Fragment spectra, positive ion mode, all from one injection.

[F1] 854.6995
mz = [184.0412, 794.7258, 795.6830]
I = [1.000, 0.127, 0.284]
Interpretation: Ion formula probably C50H97NO7P+. A better scan would help confirm this. Much of the strong signal is not assigned to this ion. Eluted at 24.2 min.

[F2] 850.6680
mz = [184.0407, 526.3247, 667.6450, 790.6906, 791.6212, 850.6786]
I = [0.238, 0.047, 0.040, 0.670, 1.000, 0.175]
label = ["", "", "", "", "C47H86NO6P+•", "C50H93NO7P+ precursor"]
Interpretation: A weak lead: PC O-42:5, C50H92NO7P, [M+H]+. A better scan would help confirm this. Eluted at 23.9 min.

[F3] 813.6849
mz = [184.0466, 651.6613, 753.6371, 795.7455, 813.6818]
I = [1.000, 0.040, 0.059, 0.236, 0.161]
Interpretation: Ion formula probably C47H94N2O6P+. A better scan would help confirm this. Eluted at 24.0 min.

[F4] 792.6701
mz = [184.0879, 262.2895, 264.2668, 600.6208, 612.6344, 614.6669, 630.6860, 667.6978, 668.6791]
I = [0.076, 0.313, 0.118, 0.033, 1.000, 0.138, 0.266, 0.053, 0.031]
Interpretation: Ion formula probably C48H90NO7+. Eluted at 23.8 min.

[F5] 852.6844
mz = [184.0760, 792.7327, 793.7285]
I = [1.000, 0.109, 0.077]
label = ["C12H10NO+", "", ""]
Interpretation: Probably PC O-42:4, C50H94NO7P, as [M+H]+. Eluted at 24.0 min.

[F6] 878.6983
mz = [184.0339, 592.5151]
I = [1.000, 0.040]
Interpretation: Ion formula probably C52H97NO7P+. A better scan would help confirm this. Much of the strong signal is not assigned to this ion. Eluted at 23.9 min.

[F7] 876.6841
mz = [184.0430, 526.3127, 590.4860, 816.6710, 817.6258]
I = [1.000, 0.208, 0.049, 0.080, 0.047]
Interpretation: Ion formula probably C52H95NO7P+. A better scan would help confirm this. Eluted at 23.8 min.

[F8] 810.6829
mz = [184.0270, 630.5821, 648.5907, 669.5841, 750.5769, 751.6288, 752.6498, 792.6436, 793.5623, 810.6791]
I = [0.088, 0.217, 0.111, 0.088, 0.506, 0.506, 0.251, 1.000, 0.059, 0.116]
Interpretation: Ion formula probably C48H92NO8+. A better scan would help confirm this. Eluted at 23.8 min.

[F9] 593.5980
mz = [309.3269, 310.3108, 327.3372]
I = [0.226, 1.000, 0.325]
label = ["C20H41N2+", "C20H40NO+", "C20H43N2O+"]
Interpretation: [M+H]+ of C38H76N2O2; probably CCCCCCCCCCCCCCCCCC(=O)NCCNC(=O)CCCCCCCCCCCCCCCCC or a near isomer. Class: Fatty Acyls. Eluted at 24.0 min.
Candidates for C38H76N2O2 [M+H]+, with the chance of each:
- CCCCCCCCCCCCCCCCCC(=O)NCCNC(=O)CCCCCCCCCCCCCCCCC (0.75)
- something else (0.25)

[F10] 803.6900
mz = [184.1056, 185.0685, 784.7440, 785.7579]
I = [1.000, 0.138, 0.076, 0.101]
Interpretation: Ion formula probably C46H94N2O6P+. What was isolated is the M+2 isotope of that ion. Eluted at 24.0 min.

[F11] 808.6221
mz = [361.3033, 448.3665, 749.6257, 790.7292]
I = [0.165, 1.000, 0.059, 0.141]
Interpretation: The ion is C47H87NO7P+. A better scan would help confirm this. Eluted at 24.2 min.

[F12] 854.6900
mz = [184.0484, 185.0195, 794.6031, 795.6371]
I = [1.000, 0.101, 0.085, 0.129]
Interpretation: Ion formula probably C50H95NO7P+. What was isolated is the M+2 isotope of that ion. Eluted at 24.1 min.

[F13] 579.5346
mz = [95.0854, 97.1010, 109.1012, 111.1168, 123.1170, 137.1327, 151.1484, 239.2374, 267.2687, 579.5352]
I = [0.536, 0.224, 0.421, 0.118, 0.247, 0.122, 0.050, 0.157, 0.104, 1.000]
label = ["C7H11+", "C7H13+", "C8H13+", "C8H15+", "C9H15+", "C10H17+", "C11H19+", "C16H31O+", "C18H35O+", "C37H71O4+ precursor"]
Interpretation: Ion formula probably C37H71O4+. Eluted at 24.2 min.

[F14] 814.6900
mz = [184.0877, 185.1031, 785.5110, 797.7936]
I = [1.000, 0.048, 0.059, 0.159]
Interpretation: A weak lead: SM 42:2;O2, C47H93N2O6P, [M+H]+. What was isolated is the M+1 isotope of that ion. Eluted at 23.9 min.

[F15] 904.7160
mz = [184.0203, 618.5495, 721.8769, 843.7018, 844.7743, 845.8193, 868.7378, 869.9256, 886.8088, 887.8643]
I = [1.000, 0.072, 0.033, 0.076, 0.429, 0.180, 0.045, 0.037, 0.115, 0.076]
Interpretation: Ion formula probably C54H99NO7P+. A better scan would help confirm this. Much of the strong signal is not assigned to this ion. Eluted at 24.1 min.

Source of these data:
Instrument: LTQ Velos ETD
Preparation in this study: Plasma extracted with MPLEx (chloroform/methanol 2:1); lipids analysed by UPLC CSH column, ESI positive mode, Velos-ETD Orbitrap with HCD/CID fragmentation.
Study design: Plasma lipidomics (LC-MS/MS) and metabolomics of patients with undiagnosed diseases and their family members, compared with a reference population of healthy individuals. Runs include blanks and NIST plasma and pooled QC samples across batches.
Run type: pooled QC
Method: LC-MS/MS lipidomics, positive mode
Project: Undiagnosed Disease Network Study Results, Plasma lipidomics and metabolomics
